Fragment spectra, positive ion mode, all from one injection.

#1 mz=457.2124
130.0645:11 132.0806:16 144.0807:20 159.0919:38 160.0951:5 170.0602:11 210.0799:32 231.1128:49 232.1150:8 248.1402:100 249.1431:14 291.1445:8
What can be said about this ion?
By mass alone: 159.0919 C10H11N2+, 144.0807 C10H10N+, 132.0806 C9H10N+, 130.0645 C9H8N+. Commonly read as 159.0919 (tryptophan immonium), though other structures fit. Retention 1.2 min.

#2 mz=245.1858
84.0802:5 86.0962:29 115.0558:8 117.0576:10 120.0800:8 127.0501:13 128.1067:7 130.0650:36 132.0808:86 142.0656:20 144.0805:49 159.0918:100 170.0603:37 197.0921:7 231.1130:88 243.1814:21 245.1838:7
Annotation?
Best ion formula, uncertain: C12H25N2O3+. This ion alone may not settle the call. Some main peaks are unassigned, so the spectrum may be mixed. Retention 1.2 min.

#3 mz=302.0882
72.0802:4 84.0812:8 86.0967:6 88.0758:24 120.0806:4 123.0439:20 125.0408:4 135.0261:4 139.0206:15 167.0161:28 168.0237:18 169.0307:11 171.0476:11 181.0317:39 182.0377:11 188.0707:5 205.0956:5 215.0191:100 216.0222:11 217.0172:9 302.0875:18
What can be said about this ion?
C13H20NO3S2+; most likely C13H19NO3S2 as [M+H]+. No structure assigned. Estimated probability 0.72. Retention 2.4 min.

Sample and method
Source: Burkholderia cenocepacia
MS platform: impact II
Preparation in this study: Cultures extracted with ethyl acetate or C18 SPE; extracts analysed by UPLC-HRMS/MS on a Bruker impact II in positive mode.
Sample metadata: medium: synthetic CF sputum medium (SCFM2); genotype: hmgA mutant (pyomelanin-producing); method: positive mode, impact II; strain: K56-2
Study: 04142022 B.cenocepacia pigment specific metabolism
